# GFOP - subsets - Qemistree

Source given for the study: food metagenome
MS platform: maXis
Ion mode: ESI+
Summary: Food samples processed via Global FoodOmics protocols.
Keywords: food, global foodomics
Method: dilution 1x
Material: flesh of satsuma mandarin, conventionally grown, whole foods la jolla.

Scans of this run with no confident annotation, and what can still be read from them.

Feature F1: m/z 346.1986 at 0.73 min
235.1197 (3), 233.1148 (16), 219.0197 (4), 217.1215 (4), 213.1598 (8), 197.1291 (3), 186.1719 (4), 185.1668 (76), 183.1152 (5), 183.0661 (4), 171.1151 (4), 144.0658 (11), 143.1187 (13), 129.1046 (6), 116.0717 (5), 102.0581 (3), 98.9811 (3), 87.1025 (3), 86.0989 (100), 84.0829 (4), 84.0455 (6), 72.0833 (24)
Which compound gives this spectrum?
Neutral losses: C8H13NO5 to 143.1187. Composition C15H28N3O6+; not identified further. Much of the strong signal is not assigned to this ion.

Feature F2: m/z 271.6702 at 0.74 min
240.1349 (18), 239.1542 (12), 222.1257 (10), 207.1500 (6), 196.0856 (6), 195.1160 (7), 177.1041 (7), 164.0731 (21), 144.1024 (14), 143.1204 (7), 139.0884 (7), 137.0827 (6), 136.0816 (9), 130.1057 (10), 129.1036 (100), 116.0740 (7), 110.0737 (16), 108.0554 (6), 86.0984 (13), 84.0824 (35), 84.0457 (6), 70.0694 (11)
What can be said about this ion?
No confident formula. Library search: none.

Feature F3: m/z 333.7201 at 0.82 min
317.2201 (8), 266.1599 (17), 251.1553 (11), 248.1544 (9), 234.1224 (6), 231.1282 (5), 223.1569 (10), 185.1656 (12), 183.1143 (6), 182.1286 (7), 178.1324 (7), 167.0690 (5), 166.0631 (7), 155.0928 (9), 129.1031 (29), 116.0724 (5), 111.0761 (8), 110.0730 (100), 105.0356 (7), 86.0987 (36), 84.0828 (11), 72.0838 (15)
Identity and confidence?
Small ions: 86.0987 C5H12N+, 84.0828 C5H10N+. No confident formula. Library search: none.

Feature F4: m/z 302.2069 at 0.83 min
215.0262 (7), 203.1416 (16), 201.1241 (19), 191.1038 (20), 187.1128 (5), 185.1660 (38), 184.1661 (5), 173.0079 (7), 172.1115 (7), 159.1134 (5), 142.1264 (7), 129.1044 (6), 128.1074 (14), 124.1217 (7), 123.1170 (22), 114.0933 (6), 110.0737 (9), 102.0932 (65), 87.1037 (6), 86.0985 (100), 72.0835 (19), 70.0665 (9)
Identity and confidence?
Small ions: 129.1044 C6H13N2O+, 86.0985 C5H12N+, 70.0665 C4H8N+. Candidate ion formulas, none certain: C14H28N3O4+ 0.09. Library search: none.

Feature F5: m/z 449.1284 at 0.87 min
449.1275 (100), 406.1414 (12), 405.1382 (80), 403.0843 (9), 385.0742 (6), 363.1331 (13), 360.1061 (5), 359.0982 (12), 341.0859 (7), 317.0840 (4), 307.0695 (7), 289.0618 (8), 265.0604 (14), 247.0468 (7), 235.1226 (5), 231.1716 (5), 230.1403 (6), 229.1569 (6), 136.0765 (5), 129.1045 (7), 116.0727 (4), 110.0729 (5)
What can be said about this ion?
Neutral losses: CO2 to 405.1382. Small ions: 129.1045 C6H13N2O+, 116.0727 C5H10NO2+. No confident formula. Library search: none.

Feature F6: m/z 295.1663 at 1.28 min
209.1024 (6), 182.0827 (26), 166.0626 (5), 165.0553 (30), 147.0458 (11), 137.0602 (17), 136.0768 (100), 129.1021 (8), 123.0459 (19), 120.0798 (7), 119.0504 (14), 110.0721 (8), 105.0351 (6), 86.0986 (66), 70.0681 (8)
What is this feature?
Tentatively H-Leu-Tyr-OH, CC(C)CC(N)C(=O)NC(Cc1ccc(O)cc1)C(=O)O or a related isomer (C15H22N2O4, [M+H]+). Likely class: Carboxylic acids and derivatives. Estimated probability 0.57.
Ranked candidates for C15H22N2O4 [M+H]+: 0.57 H-Leu-Tyr-OH, CC(C)CC(N)C(=O)NC(Cc1ccc(O)cc1)C(=O)O; 0.09 Ile-Tyr, CCC(C)C(N)C(=O)NC(Cc1ccc(O)cc1)C(=O)O; 0.34 something else

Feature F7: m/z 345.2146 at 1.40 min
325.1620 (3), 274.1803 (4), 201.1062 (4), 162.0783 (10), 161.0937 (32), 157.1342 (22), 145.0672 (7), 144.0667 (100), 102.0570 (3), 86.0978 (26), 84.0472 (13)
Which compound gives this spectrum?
Ion C15H29N4O5+, likely [M+H]+ of C15H28N4O5; structure open. Likely class: Polypeptides. Estimated probability 0.81.

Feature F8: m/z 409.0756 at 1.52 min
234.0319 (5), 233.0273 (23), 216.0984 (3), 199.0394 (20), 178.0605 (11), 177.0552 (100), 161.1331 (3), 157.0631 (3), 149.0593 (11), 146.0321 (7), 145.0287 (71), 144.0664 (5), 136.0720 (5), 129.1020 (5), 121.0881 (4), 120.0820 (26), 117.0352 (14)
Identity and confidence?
Small ions: 120.0820 C8H10N+. Candidate ion formulas, none certain: C14H21N2O8S2+ 0.11. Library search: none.

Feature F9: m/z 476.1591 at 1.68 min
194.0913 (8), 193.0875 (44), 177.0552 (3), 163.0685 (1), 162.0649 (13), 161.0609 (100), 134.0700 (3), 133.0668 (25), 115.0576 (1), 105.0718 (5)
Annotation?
Ion formula probably C20H30NO10S+. Estimated probability 0.69.

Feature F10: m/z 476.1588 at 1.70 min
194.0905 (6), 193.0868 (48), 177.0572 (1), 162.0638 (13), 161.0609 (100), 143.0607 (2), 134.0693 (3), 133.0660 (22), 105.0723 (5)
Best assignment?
Ion formula probably C20H30NO10S+. Estimated probability 0.69.

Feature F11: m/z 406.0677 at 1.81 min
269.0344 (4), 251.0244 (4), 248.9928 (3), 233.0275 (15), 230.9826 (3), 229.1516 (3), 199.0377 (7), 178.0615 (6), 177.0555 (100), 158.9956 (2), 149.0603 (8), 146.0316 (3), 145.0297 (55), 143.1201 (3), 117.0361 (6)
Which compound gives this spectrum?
Candidate ion formulas, none certain: C15H15F3N3O5S+ 0.08. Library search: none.

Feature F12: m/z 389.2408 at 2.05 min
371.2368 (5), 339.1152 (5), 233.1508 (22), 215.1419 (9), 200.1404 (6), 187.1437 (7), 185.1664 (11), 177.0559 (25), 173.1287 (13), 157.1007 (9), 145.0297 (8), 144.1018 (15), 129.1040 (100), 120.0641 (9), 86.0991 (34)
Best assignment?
Ion C17H33N4O6+, likely [M+H]+ of C17H32N4O6; structure open. Likely class: Polypeptides. This scan alone may not settle the call. Estimated probability 0.91.

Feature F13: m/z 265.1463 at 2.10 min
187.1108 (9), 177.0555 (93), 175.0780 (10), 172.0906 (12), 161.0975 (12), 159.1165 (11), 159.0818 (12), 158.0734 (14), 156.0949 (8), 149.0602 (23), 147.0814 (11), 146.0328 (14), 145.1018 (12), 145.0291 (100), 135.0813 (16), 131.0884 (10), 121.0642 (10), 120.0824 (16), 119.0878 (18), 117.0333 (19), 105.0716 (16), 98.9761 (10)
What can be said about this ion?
Neutral losses: C6H10O4 to 119.0878. Small ions: 120.0824 C8H10N+, 105.0716 C8H9+. Candidate ion formulas, none certain: C15H21O4+ 0.36. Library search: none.

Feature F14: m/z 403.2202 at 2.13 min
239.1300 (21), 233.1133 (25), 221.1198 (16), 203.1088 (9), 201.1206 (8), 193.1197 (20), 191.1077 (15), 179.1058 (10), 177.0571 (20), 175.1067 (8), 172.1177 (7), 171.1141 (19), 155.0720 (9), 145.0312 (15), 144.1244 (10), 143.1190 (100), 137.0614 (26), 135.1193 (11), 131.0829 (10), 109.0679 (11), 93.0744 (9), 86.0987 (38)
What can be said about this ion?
Small ions: 135.1193 C10H15+, 86.0987 C5H12N+. Candidate ion formulas, none certain: C17H31N4O7+ 0.08. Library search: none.

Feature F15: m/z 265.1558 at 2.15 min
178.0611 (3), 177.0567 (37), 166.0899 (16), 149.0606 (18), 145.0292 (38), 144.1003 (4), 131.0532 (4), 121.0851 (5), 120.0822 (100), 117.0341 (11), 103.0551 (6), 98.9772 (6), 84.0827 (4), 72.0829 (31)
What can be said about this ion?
Ion C14H21N2O3+, likely [M+H]+ of C14H20N2O3; structure open. Estimated probability 0.79.
Ranked candidates for C14H20N2O3 [M+H]+: 0.28 Valylphenylalanine, CC(C)C(N)C(=O)NC(Cc1ccccc1)C(=O)O; 0.11 Feruloylputrescine, COc1cc(C=CC(=O)NCCCCN)ccc1O; 0.61 something else
